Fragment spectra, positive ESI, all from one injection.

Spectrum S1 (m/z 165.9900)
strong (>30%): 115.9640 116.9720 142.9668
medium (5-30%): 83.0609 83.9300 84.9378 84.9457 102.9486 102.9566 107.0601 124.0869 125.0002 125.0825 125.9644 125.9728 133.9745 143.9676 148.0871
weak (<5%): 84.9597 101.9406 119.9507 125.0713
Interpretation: Likely inorganic or metal-containing ion. tR 8.8 min.

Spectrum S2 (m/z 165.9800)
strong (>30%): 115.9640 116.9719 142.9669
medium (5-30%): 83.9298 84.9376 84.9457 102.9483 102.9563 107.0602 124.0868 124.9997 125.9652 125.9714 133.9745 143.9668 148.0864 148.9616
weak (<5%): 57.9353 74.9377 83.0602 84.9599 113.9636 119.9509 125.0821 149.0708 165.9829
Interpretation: Likely inorganic or metal-containing ion. tR 8.8 min.

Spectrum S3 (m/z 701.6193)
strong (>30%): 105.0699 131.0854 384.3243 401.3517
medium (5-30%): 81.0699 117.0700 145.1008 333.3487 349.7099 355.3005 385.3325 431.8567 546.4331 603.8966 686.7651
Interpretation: [M+H]+ of C44H80N2O4; a weak lead is CCCCCCC(O)CCCCCCCCCCC(=O)NCc1cccc(CNC(=O)CCCCCCCCCCC(O)CCCCCC)c1 or something close to it. tR 8.9 min.
Structure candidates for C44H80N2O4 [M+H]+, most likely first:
- CCCCCCC(O)CCCCCCCCCCC(=O)NCc1cccc(CNC(=O)CCCCCCCCCCC(O)CCCCCC)c1 (51%)
- other (49%)
Fragment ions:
- m/z 81.0699 C6H9+
- m/z 105.0699 C8H9+
- m/z 117.0700 C9H9+
- m/z 131.0854 C10H11+
- m/z 145.1008 C11H13+
- m/z 355.3005 C25H39O+
- m/z 385.3325 C23H45O4+
- m/z 401.3517 C26H45N2O+

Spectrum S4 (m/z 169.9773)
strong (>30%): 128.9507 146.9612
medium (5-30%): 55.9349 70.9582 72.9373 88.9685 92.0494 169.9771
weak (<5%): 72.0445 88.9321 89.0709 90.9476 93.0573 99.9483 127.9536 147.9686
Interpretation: Likely inorganic or metal-containing ion. tR 8.9 min.

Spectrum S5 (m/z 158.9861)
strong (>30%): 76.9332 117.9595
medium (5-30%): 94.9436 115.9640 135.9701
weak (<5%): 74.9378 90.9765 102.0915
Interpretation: Likely inorganic or metal-containing ion. tR 8.9 min.

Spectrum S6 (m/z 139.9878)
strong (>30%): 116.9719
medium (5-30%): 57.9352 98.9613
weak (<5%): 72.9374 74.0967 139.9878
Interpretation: Likely nickel adduct ion: NiC4H6N2+. tR 8.9 min.

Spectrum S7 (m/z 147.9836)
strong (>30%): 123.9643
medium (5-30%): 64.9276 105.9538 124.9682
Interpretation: Likely inorganic or metal-containing ion. tR 8.9 min.

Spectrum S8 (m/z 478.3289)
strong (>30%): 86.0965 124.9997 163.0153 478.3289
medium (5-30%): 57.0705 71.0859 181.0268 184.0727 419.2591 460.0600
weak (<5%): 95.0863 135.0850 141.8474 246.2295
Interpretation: Tentatively the lipid LPC 16:0 (C24H50NO7P, [M+H-H2O]+). tR 8.9 min.
Fragment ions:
- m/z 57.0705 C4H9+
- m/z 71.0859 C5H11+
- m/z 86.0965 C5H12N+
- m/z 95.0863 C7H11+
- m/z 124.9997 C2H6O4P+
- m/z 163.0153 C5H8O4P+
- m/z 181.0268 C5H10O5P+
- m/z 184.0727 C5H15NO4P+
- m/z 478.3289 C24H49NO6P+ precursor

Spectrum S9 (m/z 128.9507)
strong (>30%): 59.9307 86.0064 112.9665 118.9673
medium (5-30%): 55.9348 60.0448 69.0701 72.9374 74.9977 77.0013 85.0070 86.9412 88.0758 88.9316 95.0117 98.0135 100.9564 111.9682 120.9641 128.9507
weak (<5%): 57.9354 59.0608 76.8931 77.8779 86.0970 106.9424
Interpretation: Likely inorganic or metal-containing ion. A better scan would help confirm this. tR 8.9 min.

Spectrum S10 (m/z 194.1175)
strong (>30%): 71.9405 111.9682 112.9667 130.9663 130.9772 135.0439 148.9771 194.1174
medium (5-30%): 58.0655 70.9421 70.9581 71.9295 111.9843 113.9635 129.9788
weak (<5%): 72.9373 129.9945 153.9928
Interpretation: Tentative composition C11H16NO2+. Some main peaks are unassigned, so the spectrum may be mixed. tR 9.0 min.

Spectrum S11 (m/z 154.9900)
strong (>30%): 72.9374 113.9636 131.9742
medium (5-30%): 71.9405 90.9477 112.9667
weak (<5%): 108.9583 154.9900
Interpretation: Likely inorganic or metal-containing ion. tR 9.0 min.

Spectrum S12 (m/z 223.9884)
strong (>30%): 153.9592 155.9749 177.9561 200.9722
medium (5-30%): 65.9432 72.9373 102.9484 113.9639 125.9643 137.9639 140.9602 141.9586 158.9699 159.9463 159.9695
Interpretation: Likely inorganic or metal-containing ion. tR 9.0 min.

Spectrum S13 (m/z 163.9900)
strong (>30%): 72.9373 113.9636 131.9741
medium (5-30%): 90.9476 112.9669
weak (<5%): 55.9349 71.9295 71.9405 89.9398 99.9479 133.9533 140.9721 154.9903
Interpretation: Likely inorganic or metal-containing ion. tR 9.0 min.

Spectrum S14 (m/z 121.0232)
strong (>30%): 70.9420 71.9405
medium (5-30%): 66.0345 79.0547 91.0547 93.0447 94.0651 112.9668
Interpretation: Unknown. tR 9.0 min.

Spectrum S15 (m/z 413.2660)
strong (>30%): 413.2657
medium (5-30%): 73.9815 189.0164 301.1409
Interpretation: C24H38NaO4+; most likely C24H38O4 as [M+Na]+. No structure assigned. tR 9.0 min.
Structure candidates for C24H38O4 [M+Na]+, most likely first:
- Dioctyl Phthalate, CCCCCCCCOC(=O)c1ccccc1C(=O)OCCCCCCCC (30%)
- Diisooctyl phthalate, CC(C)CCCCCOC(=O)c1ccccc1C(=O)OCCCCCC(C)C (20%)
- CCCCCCC(C)OC(=O)c1ccccc1C(=O)OC(C)CCCCCC (7%)
- bis(2-methylheptyl) benzene-1,2-dicarboxylate, CCCCCC(C)COC(=O)c1ccccc1C(=O)OCC(C)CCCCC (3%)
- other (40%)
Fragment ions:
- m/z 189.0164 C8H6NaO4+
- m/z 301.1409 C16H22NaO4+
- m/z 413.2657 C24H38NaO4+ precursor

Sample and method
Source: Mus musculus
Instrument: Q Exactive
This injection: extract: methanol-water (1:1); method: C18 reverse phase, positive ESI, Q Exactive; sex: female
Data set: ABX 3D Mouse Plates 17-21
Repository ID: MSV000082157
